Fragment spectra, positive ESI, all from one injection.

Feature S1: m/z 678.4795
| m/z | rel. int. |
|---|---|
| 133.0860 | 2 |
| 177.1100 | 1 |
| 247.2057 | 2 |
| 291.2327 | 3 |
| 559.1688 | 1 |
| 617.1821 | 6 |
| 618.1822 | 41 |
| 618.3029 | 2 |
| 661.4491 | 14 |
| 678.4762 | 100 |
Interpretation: Ion formula probably C35H68NO11+. Observed at 1.3 min.

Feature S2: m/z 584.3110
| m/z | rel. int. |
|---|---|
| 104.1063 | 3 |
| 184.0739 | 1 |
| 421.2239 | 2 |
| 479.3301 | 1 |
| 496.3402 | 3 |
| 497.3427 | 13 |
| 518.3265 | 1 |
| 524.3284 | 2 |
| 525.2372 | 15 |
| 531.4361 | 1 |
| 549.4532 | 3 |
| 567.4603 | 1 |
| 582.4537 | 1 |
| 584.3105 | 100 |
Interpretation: Precursor loses C3H9N to 525.2372. Low-mass fragments fit 104.1063 C5H14NO+. Often a marker: 104.1063 (choline); isomers are possible. Observed at 1.5 min.

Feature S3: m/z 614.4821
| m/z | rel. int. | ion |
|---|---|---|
| 89.0606 | 1 | C4H9O2+ |
| 104.1089 | 1 |  |
| 133.0865 | 4 | C6H13O3+ |
| 177.1120 | 3 | C8H17O4+ |
| 221.1345 | 1 |  |
| 265.1657 | 1 | C12H25O6+ |
| 271.2592 | 1 |  |
| 309.1898 | 1 | C14H29O7+ |
| 415.2540 | 15 | C18H39O10+ |
| 451.2227 | 4 |  |
| 473.2676 | 5 |  |
| 496.1405 | 1 |  |
| 532.3365 | 13 |  |
| 554.3038 | 1 |  |
| 554.3314 | 1 |  |
| 555.1412 | 1 |  |
| 555.1718 | 3 |  |
| 578.5088 | 1 |  |
| 579.4866 | 2 |  |
| 597.4589 | 9 | C31H65O10+ loss of NH3 |
| 612.2173 | 1 |  |
| 614.4825 | 100 | C31H68NO10+ precursor |
Interpretation: Likely formula C31H64O10 ([M+NH4]+, ion C31H68NO10+). Observed at 2.0 min.
Possible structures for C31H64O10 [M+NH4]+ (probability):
- CCCCCCCCCCCCCOCCOCCOCCOCCOCCOCCOCCOCCOCCO, p=17%
- CC(C)CCCCCCCCCCOCCOCCOCCOCCOCCOCCOCCOCCOCCO, p=7%
- CCCCCCCCCCCC(C)OCCOCCOCCOCCOCCOCCOCCOCCOCCO (in silico), p=6%
- not listed, p=70%

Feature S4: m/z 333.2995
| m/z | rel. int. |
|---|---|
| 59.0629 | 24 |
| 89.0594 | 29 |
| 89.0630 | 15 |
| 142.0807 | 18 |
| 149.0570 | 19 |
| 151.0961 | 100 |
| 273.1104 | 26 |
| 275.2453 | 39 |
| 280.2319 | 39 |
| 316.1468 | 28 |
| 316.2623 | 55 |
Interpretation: Composition C19H41O4+; not identified further. A better scan would help confirm this. Observed at 2.2 min.

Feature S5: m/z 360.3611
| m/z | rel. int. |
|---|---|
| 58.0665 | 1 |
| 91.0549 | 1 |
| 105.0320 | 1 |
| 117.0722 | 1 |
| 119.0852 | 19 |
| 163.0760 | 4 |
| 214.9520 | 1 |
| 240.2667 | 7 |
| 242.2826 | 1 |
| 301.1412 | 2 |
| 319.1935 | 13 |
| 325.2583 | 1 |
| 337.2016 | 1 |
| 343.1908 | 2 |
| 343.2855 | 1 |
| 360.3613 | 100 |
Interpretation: Ion formula probably C25H46N+. This spectrum alone may not be enough to confirm it. Observed at 2.0 min.

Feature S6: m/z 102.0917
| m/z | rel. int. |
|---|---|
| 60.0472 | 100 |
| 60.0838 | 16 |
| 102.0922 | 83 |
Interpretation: Ion formula probably C5H12NO+. Observed at 2.3 min.

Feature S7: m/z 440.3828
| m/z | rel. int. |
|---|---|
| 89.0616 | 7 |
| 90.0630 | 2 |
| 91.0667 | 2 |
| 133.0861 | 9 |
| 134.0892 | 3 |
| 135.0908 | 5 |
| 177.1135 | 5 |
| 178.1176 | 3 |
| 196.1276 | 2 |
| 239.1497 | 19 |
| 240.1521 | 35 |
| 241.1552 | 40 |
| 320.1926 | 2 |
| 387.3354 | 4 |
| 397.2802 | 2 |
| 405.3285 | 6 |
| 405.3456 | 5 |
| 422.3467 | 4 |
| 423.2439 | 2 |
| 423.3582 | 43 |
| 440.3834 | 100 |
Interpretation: Precursor loses NH3 to 423.3582, H2O + NH3 to 405.3456. Low-mass fragments fit 133.0861 C6H13O3+. Often a marker: 133.0861 (polyethylene glycol unit); isomers are possible. Observed at 2.1 min.

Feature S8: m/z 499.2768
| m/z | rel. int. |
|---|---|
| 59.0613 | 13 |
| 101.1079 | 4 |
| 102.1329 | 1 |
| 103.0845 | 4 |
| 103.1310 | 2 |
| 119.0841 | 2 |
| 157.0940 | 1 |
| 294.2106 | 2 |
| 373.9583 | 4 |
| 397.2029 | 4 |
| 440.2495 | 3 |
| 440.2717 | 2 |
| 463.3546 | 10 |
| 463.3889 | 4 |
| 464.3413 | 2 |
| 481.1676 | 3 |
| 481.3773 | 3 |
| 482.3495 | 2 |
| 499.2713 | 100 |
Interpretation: Low-mass fragments fit 101.1079 C5H13N2+, 59.0613 C2H7N2+. Observed at 1.2 min.

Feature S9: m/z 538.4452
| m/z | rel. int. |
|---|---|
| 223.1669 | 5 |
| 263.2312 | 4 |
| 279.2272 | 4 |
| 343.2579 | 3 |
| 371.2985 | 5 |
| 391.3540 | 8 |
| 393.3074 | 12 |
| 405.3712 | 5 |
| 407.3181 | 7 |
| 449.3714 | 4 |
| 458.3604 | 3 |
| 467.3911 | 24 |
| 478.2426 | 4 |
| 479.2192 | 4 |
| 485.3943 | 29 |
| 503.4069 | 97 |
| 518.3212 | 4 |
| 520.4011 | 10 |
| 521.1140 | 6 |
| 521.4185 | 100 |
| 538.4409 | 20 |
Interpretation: Candidate ion formulas, none certain: C32H60NO5+ (score 0.92, explains 45%). If right, neutral C32H56O5, [M+NH4]+. If C32H60NO5+: fragments: 521.4185 C32H57O5+, 503.4069 C32H55O4+, 467.3911 C32H51O2+, 407.3181 C25H43O4+, 405.3712 C27H49O2+. Precursor loses NH3 to 521.4185. Observed at 1.5 min.

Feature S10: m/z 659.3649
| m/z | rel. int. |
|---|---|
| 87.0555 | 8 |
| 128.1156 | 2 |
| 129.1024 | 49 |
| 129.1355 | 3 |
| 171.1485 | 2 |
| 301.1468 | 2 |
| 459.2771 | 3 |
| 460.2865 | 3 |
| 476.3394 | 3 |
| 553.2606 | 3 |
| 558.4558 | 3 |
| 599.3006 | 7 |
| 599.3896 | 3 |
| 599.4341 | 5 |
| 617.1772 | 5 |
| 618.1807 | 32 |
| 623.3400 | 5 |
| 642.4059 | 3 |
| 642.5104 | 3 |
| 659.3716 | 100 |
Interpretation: Low-mass fragments fit 129.1024 C6H13N2O+, 87.0555 C3H7N2O+. Observed at 2.2 min.

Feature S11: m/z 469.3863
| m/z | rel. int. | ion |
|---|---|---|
| 85.0291 | 2 |  |
| 175.1459 | 2 |  |
| 215.1785 | 3 | C16H23+ |
| 245.2212 | 2 |  |
| 263.2362 | 4 | C18H31O+ |
| 291.2295 | 10 |  |
| 309.2374 | 2 |  |
| 331.3362 | 2 |  |
| 349.1697 | 7 |  |
| 349.3472 | 6 | C24H45O+ |
| 367.3468 | 3 |  |
| 367.3636 | 6 |  |
| 391.3565 | 2 |  |
| 397.3421 | 8 |  |
| 405.3640 | 3 |  |
| 409.1779 | 3 |  |
| 415.3551 | 60 | C28H47O2+ loss of 3 H2O |
| 433.3678 | 60 | C28H49O3+ loss of 2 H2O |
| 451.3773 | 13 | C28H51O4+ loss of H2O |
| 469.3890 | 100 | C28H53O5+ precursor |
Interpretation: Likely formula C28H52O5 ([M+H]+, ion C28H53O5+). Observed at 1.4 min.

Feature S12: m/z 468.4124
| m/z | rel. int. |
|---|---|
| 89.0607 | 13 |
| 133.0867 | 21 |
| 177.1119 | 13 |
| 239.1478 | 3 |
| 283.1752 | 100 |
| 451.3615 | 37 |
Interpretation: Low-mass fragments fit 133.0867 C6H13O3+, 89.0607 C4H9O2+. Often a marker: 133.0867 (polyethylene glycol unit); isomers are possible. Observed at 1.6 min.

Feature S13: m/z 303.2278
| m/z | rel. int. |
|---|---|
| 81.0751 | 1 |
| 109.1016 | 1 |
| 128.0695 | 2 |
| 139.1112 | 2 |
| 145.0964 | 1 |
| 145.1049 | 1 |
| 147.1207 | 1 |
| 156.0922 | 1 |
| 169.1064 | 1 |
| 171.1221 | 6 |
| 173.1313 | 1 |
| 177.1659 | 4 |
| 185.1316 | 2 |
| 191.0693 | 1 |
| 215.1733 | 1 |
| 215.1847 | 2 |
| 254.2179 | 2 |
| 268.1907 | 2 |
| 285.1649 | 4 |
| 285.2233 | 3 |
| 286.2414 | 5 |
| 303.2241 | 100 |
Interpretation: Precursor loses H2O + NH3 to 268.1907. Low-mass fragments fit 145.0964 C6H13N2O2+, 109.1016 C8H13+. Observed at 1.9 min.

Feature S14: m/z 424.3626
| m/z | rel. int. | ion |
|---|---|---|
| 89.0600 | 13 |  |
| 133.0853 | 22 |  |
| 177.1124 | 7 |  |
| 239.1491 | 100 | C10H23O6+ |
| 407.2579 | 7 |  |
| 407.3357 | 63 | C22H47O6+ loss of NH3 |
| 424.3633 | 100 | C22H50NO6+ precursor |
Interpretation: Likely Laureth-5, CCCCCCCCCCCCOCCOCCOCCOCCOCCO or a close isomer (C22H46O6, [M+NH4]+). Observed at 1.8 min.
Possible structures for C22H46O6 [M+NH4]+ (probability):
- Laureth-5, CCCCCCCCCCCCOCCOCCOCCOCCOCCO, p=78%
- CCCCCCCCCCC(C)OCCOCCOCCOCCOCCO, p=4%
- not listed, p=18%

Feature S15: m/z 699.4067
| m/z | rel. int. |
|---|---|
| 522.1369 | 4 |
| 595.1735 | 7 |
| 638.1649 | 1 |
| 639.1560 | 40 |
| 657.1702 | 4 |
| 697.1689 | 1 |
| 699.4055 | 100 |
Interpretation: Ion formula probably C35H64KO11+. Another ion of the same compound would help confirm this. Observed at 1.3 min.

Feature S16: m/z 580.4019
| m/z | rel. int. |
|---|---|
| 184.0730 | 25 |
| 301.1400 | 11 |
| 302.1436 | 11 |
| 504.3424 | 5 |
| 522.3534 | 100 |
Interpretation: Composition C27H59NNaO10+; not identified further. Another ion of the same compound would help confirm this. Much of the strong signal is not assigned to this ion. Observed at 1.6 min.

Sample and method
Source: Homo sapiens
Study design: Plasma from bariatric weight loss clinic patients with different glycemic status (normoglycemic, pre-diabetic, diabetic) and with or without neuropathy was profiled by untargeted metabolomics. The design allows comparing glycemic groups and neuropathy status.
Sample metadata: neuropathy: absent; clinical group: normoglycemic; material: plasma; method: reversed-phase LC-MS positive mode QTOF
Study: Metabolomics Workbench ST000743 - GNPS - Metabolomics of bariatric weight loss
Keywords: Metabolomics Workbench, ST000743, MS analysis
MassIVE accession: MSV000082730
